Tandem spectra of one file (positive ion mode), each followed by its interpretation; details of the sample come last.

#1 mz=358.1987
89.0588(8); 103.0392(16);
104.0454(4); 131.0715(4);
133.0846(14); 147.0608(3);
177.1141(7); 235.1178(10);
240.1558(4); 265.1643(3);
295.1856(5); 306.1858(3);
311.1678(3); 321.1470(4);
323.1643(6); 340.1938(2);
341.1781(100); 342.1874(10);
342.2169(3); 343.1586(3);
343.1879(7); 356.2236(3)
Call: Best ion formula, uncertain: C21H28NO4+. This scan alone may not settle the call. (p = 0.66). tR 2.3 min.
Fragment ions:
  341.1781 = C21H25O4+ loss of NH3
  323.1643 = C21H23O3+ loss of H2O + NH3
  103.0392 = C4H7O3+

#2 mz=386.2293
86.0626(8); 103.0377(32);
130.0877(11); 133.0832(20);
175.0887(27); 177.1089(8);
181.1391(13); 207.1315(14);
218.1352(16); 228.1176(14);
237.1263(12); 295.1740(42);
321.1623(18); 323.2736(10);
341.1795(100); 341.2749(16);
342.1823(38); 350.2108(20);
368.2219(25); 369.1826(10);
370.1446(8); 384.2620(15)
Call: Precursor loses 2 H2O to 350.2108. Low-mass fragments fit 130.0877 C6H12NO2+, 103.0377 C4H7O3+. tR 2.3 min.

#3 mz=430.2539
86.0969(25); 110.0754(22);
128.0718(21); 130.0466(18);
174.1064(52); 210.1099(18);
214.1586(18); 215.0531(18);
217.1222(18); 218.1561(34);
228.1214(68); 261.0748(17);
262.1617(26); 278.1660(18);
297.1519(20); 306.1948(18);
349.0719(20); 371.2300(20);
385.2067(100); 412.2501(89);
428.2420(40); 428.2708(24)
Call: Low-mass fragments fit 86.0969 C5H12N+. Often a marker: 86.0969 (leucine or isoleucine immonium); isomers are possible. tR 2.4 min.

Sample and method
Sample origin: Homo sapiens
Mass spectrometer: maXis
Preparation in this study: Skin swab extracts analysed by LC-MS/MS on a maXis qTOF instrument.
Material: skin swab extract
Study: skin swabs
Tags: skin swabs, lesions
Accession: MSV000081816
